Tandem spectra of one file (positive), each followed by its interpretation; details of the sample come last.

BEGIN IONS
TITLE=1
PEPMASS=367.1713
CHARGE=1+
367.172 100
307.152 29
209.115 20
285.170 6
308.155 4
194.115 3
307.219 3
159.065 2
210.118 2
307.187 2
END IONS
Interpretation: Best ion formula, uncertain: C17H28NaO7+. Retention 5.9 min.
Peak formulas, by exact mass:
367.172 = precursor
307.152 = C15H24NaO5+ loss of C2H4O2
285.170 = C15H25O5+ loss of C2H3NaO2
209.115 = C10H18NaO3+ loss of C7H10O4
159.065 = C7H11O4+

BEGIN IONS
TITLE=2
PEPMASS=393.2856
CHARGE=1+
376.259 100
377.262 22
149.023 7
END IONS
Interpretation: Best ion formula, uncertain: C21H37N4O3+. Retention 6.0 min.
Peak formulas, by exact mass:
376.259 = C21H34N3O3+ loss of NH3
149.023 = C8H5O3+
Chance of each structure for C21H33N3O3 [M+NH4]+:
CC(C)(C)C(=O)Nc1cc(NC(=O)C(C)(C)C)cc(NC(=O)C(C)(C)C)c1 0.25
not listed 0.75

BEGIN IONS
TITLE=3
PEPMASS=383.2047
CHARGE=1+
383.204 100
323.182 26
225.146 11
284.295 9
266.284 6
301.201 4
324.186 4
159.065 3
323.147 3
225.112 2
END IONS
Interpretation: Best ion formula, uncertain: C18H32NaO7+. Retention 6.0 min.
Peak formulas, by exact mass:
383.204 = precursor
323.182 = C16H28NaO5+ loss of C2H4O2
323.147 = C15H24NaO6+ loss of C3H8O
301.201 = C16H29O5+ loss of C2H3NaO2
225.146 = C11H22NaO3+ loss of C7H10O4
225.112 = C12H17O4+ loss of C6H15NaO3
159.065 = C7H11O4+

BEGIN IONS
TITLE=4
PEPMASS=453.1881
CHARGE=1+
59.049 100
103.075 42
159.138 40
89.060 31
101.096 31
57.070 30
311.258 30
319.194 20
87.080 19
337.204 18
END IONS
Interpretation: By mass alone: 159.138 C9H19O2+, 103.075 C5H11O2+, 101.096 C6H13O+, 89.060 C4H9O2+, 87.080 C5H11O+, 59.049 C3H7O+, 57.070 C4H9+. Possible markers: 89.060 (polyethylene glycol unit). Retention 6.0 min.

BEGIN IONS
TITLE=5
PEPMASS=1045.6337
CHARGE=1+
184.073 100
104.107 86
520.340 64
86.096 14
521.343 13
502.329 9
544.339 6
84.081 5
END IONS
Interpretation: By mass alone: 104.107 C5H14NO+, 86.096 C5H12N+. Possible markers: 104.107 (choline). Retention 6.4 min.

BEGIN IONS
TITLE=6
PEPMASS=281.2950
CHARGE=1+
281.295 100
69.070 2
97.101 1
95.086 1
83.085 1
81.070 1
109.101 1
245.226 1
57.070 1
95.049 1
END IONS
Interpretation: Best ion formula, uncertain: C18H37N2+. Retention 6.5 min.
Peak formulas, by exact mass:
281.295 = precursor
109.101 = C8H13+ loss of C10H24N2
97.101 = C7H13+ loss of C11H24N2
95.086 = C7H11+ loss of C11H26N2
83.085 = C6H11+ loss of C12H26N2
81.070 = C6H9+
69.070 = C5H9+
57.070 = C4H9+

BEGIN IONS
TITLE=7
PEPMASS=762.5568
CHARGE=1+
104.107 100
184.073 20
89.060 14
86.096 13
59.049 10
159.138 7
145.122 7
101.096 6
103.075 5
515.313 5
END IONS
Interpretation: By mass alone: 159.138 C9H19O2+, 145.122 C8H17O2+, 104.107 C5H14NO+, 103.075 C5H11O2+, 101.096 C6H13O+, 89.060 C4H9O2+, 86.096 C5H12N+, 59.049 C3H7O+. Possible markers: 104.107 (choline). Retention 6.5 min.

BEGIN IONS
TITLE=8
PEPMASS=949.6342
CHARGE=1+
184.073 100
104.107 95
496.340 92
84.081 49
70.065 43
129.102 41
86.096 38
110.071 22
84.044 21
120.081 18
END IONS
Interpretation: By mass alone: 129.102 C6H13N2O+, 120.081 C8H10N+, 110.071 C5H8N3+, 104.107 C5H14NO+, 86.096 C5H12N+, 84.081 C5H10N+, 84.044 C4H6NO+, 70.065 C4H8N+. Possible markers: 120.081 (phenylalanine immonium), 110.071 (histidine immonium), 104.107 (choline). Retention 6.6 min.

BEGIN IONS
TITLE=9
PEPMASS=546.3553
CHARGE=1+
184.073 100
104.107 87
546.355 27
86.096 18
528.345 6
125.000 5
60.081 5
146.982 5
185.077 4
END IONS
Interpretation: Probably LPC 20:3, C28H52NO7P, as [M+H]+. Retention 6.6 min.
Peak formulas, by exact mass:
546.355 = precursor
528.345 = C28H51NO6P+ loss of H2O
184.073 = C5H15NO4P+
125.000 = C2H6O4P+
104.107 = C5H14NO+
86.096 = C5H12N+
60.081 = C3H10N+

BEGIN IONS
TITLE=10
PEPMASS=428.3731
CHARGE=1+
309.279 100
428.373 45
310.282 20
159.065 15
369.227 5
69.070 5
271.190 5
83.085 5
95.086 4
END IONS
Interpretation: Tentatively CCCCCCCCC=CCCCCCCCC(=O)OCC[N+](C)(CCO)CCO or a related isomer (C25H50NO4, [M]+). Retention 6.7 min.
Peak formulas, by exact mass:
428.373 = precursor
309.279 = C20H37O2+ loss of C5H13NO2
271.190 = C15H27O4+ loss of C10H23N
159.065 = C7H11O4+
95.086 = C7H11+
83.085 = C6H11+
69.070 = C5H9+
Chance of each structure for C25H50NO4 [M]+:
CCCCCCCCC=CCCCCCCCC(=O)OCC[N+](C)(CCO)CCO 0.55
not listed 0.45

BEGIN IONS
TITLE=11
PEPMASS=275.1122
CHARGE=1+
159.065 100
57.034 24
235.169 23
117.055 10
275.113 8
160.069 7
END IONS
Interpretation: Best ion formula, uncertain: C12H19O7+. The call may need more than this one scan. Retention 6.9 min.
Peak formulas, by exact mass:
275.113 = precursor
159.065 = C7H11O4+ loss of C5H8O3
117.055 = C5H9O3+ loss of C7H10O4
57.034 = C3H5O+

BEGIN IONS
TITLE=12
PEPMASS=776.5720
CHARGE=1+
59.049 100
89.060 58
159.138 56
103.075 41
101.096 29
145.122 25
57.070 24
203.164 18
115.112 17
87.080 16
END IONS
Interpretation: Ion C38H82NO14+, likely [M+NH4]+ of C38H78O14; structure open. Retention 6.9 min.
Peak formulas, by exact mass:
203.164 = C11H23O3+
159.138 = C9H19O2+
145.122 = C8H17O2+
115.112 = C7H15O+
103.075 = C5H11O2+
101.096 = C6H13O+
89.060 = C4H9O2+
87.080 = C5H11O+
59.049 = C3H7O+
57.070 = C4H9+

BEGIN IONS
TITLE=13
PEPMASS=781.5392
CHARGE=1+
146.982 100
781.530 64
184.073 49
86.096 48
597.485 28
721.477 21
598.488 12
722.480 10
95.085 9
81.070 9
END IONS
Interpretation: By mass alone: 95.085 C7H11+, 86.096 C5H12N+, 81.070 C6H9+. Retention 6.9 min.

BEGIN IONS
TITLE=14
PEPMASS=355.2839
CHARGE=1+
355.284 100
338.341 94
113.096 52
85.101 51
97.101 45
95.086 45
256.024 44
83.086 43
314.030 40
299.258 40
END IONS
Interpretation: Best ion formula, uncertain: C21H39O4+. Retention 7.1 min.
Peak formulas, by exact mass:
355.284 = precursor
299.258 = C18H35O3+ loss of C3H4O
113.096 = C7H13O+
97.101 = C7H13+
95.086 = C7H11+
85.101 = C6H13+
83.086 = C6H11+

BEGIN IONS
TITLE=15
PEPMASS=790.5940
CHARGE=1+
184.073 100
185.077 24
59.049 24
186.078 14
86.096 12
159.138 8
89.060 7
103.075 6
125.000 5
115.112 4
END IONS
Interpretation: By mass alone: 159.138 C9H19O2+, 103.075 C5H11O2+, 89.060 C4H9O2+, 86.096 C5H12N+, 59.049 C3H7O+. Retention 7.2 min.

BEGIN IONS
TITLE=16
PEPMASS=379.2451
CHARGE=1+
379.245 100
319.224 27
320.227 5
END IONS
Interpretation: Ion C20H36NaO5+, likely [M+Na]+ of C20H36O5; structure open. Retention 7.3 min.
Peak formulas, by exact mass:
379.245 = precursor
319.224 = C18H32NaO3+ loss of C2H4O2
Chance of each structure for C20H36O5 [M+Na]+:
13-acetyloxy-12-hydroxyoctadec-9-enoic acid, CCCCCC(OC(C)=O)C(O)CC=CCCCCCCCC(=O)O 0.07
CCCCCCCCCCCCC(OC(C)=O)C1(O)C(O)C=CC1O 0.05
not listed 0.88

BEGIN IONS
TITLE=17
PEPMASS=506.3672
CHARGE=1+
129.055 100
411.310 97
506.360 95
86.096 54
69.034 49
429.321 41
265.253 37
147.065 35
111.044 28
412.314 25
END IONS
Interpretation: By mass alone: 147.065 C6H11O4+, 129.055 C6H9O3+, 111.044 C6H7O2+, 86.096 C5H12N+, 69.034 C4H5O+. Formula candidates: C26H52NO8+ (88% of fragment height). Retention 7.5 min.

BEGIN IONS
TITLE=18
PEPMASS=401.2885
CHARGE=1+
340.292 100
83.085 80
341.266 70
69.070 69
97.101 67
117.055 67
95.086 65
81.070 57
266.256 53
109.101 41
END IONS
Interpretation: Ion C22H41O6+, likely [M+H]+ of C22H40O6; structure open. This ion alone may not settle the call. Retention 7.8 min.
Peak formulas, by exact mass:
117.055 = C5H9O3+
109.101 = C8H13+
97.101 = C7H13+
95.086 = C7H11+
83.085 = C6H11+
81.070 = C6H9+
69.070 = C5H9+

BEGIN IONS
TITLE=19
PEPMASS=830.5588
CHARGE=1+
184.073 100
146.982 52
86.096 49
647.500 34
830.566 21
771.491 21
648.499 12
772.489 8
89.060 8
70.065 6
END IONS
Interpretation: By mass alone: 89.060 C4H9O2+, 86.096 C5H12N+, 70.065 C4H8N+. Retention 7.9 min.

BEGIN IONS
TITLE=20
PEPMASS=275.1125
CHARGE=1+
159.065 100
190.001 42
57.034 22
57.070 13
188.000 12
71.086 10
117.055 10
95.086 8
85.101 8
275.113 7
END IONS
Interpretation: Best ion formula, uncertain: C12H19O7+. Retention 8.1 min.
Peak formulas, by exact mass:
275.113 = precursor
159.065 = C7H11O4+ loss of C5H8O3
117.055 = C5H9O3+ loss of C7H10O4
95.086 = C7H11+ loss of C5H8O7
85.101 = C6H13+ loss of C6H6O7
71.086 = C5H11+
57.070 = C4H9+
57.034 = C3H5O+

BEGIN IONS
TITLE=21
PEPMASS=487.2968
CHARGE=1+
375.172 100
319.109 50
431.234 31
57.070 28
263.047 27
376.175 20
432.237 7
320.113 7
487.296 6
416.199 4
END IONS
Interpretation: Tentatively CC(C)(C)c1cc2c(c(C(C)(C)C)c1)OP(=O)(O)Oc1c(cc(C(C)(C)C)cc1C(C)(C)C)C2 (C29H43O4P, [M+H]+). Likely class: Organic phosphoric acids and derivatives. Retention 8.1 min.
Peak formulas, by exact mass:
487.296 = precursor
431.234 = C25H36O4P+ loss of C4H8
375.172 = C21H28O4P+ loss of C8H16
319.109 = C17H20O4P+ loss of C12H24
263.047 = C13H12O4P+
57.070 = C4H9+
Chance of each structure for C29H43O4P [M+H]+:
CC(C)(C)c1cc2c(c(C(C)(C)C)c1)OP(=O)(O)Oc1c(cc(C(C)(C)C)cc1C(C)(C)C)C2 0.52
CC(C)(C)c1ccc2c(C(C)(C)C)c1Cc1c(C(C)(C)C)ccc(c1C(C)(C)C)OP(=O)(O)O2 0.04
COP1(=O)Oc2c(cc(C(C)(C)C)cc2C(C)(C)C)-c2cc(C(C)(C)C)cc(C(C)(C)C)c2O1 0.04
CC(C)(C)c1cc2c(c(C(C)(C)C)c1)Cc1c(cc(C(C)(C)C)cc1C(C)(C)C)OP(=O)(O)O2 0.04
not listed 0.36

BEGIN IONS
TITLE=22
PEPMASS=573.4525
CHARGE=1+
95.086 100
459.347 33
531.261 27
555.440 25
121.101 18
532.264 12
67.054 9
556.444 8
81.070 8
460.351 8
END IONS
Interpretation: Formula candidates: C36H61O5+ (76% of fragment height). Assuming C36H61O5+: fragment formulas: 555.440 C36H59O4+, 459.347 C29H47O4+, 121.101 C9H13+, 95.086 C7H11+, 81.070 C6H9+, 67.054 C5H7+. Retention 8.2 min.

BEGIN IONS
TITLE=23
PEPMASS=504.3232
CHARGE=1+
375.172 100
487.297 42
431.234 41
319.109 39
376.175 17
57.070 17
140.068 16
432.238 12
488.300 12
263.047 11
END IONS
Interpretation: Tentatively CC(C)(C)c1cc2c(c(C(C)(C)C)c1)OP(=O)(O)Oc1c(cc(C(C)(C)C)cc1C(C)(C)C)C2 (C29H43O4P, [M+NH4]+). Retention 8.2 min.
Peak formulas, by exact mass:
487.297 = C29H44O4P+ loss of NH3
431.234 = C25H36O4P+ loss of C4H11N
375.172 = C21H28O4P+ loss of C8H19N
319.109 = C17H20O4P+ loss of C12H27N
263.047 = C13H12O4P+
57.070 = C4H9+
Chance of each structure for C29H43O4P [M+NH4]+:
CC(C)(C)c1cc2c(c(C(C)(C)C)c1)OP(=O)(O)Oc1c(cc(C(C)(C)C)cc1C(C)(C)C)C2 0.60
not listed 0.40

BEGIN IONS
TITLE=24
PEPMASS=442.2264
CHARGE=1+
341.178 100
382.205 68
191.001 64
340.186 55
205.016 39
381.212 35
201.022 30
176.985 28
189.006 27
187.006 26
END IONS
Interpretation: Precursor loses C2H4O2 to 382.205. Retention 8.2 min.

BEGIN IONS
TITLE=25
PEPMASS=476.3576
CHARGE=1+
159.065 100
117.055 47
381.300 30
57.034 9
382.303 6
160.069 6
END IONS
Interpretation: Best ion formula, uncertain: C25H50NO7+. Retention 8.2 min.
Peak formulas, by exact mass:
381.300 = C23H41O4+ loss of C2H9NO3
159.065 = C7H11O4+
117.055 = C5H9O3+
57.034 = C3H5O+

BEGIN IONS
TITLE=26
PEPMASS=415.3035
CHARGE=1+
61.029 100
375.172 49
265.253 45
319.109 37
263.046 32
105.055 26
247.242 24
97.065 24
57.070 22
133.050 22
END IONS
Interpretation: Ion C23H43O6+, likely [M+H]+ of C23H42O6; structure open. This ion alone may not settle the call. Retention 8.3 min.
Peak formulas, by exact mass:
265.253 = C18H33O+ loss of C5H10O5
247.242 = C18H31+ loss of C5H12O6
133.050 = C5H9O4+
105.055 = C4H9O3+
97.065 = C6H9O+
61.029 = C2H5O2+
57.070 = C4H9+

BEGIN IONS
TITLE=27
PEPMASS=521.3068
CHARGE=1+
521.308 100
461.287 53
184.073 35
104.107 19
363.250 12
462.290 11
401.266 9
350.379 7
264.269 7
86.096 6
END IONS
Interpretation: Precursor loses C2H4O2 to 461.287. By mass alone: 104.107 C5H14NO+, 86.096 C5H12N+. Possible markers: 104.107 (choline). Retention 8.7 min.

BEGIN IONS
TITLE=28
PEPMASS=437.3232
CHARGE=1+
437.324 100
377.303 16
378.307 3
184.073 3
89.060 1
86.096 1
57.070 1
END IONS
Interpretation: Precursor loses C2H4O2 to 377.303. By mass alone: 89.060 C4H9O2+, 86.096 C5H12N+, 57.070 C4H9+. Retention 8.7 min.

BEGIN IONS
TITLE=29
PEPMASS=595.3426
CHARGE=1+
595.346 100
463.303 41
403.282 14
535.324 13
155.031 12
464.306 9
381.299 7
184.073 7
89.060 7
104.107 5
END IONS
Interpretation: By mass alone: 104.107 C5H14NO+, 89.060 C4H9O2+. Possible markers: 89.060 (polyethylene glycol unit). Retention 9.0 min.

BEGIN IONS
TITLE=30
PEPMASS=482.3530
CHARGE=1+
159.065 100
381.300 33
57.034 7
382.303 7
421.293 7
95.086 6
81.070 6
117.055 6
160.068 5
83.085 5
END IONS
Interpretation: By mass alone: 159.065 C7H11O4+, 117.055 C5H9O3+, 95.086 C7H11+, 81.070 C6H9+, 57.034 C3H5O+. Retention 9.0 min.

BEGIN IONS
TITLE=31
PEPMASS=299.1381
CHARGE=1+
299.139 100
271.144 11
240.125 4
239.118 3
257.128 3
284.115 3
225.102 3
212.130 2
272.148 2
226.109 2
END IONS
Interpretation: Best ion formula, uncertain: C17H19N2O3+. The call may need more than this one scan. Retention 9.3 min.
Peak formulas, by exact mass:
299.139 = precursor
284.115 = C16H16N2O3+•
271.144 = C16H19N2O2+ loss of CO
257.128 = C15H17N2O2+ loss of C2H2O
240.125 = C15H16N2O+•
239.118 = C15H15N2O+ loss of C2H4O2
226.109 = C14H14N2O+•
225.102 = C14H13N2O+ loss of C3H6O2
212.130 = C14H16N2+•

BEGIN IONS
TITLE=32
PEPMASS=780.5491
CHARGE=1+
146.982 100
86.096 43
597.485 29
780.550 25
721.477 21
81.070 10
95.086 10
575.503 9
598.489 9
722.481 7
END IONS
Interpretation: Ion C42H80NNaO8P+, likely [M+Na]+ of C42H80NO8P; structure open. Likely class: Glycerophospholipids. Retention 9.7 min.
Peak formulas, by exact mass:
780.550 = precursor
721.477 = C39H71NaO8P+ loss of C3H9N
575.503 = C37H67O4+
146.982 = C2H5NaO4P+
95.086 = C7H11+
86.096 = C5H12N+
81.070 = C6H9+

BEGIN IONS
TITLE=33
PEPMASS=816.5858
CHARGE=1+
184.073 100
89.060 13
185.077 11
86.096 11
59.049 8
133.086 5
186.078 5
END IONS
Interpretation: Best ion formula, uncertain: C46H84NNaO7P+. Likely class: Glycerophospholipids. Retention 9.8 min.
Peak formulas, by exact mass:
86.096 = C5H12N+
59.049 = C3H7O+

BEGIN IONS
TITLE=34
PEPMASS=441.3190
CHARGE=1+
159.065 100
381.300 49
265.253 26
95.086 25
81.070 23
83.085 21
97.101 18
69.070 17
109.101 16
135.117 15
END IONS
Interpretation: Ion C25H45O6+, likely [M+H]+ of C25H44O6; structure open. Likely class: Glycerolipids. Retention 9.8 min.
Peak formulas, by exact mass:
381.300 = C23H41O4+ loss of C2H4O2
265.253 = C18H33O+ loss of C7H12O5
159.065 = C7H11O4+
135.117 = C10H15+
109.101 = C8H13+
97.101 = C7H13+
95.086 = C7H11+
83.085 = C6H11+
81.070 = C6H9+
69.070 = C5H9+

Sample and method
Organism: Baboon
Acquired on: Q Exactive
Study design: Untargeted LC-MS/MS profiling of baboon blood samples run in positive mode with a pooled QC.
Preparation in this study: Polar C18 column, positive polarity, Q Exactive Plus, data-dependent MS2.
Method: Polar C18, positive polarity, Q Exactive Plus, ddMS2
Material: blood
Title: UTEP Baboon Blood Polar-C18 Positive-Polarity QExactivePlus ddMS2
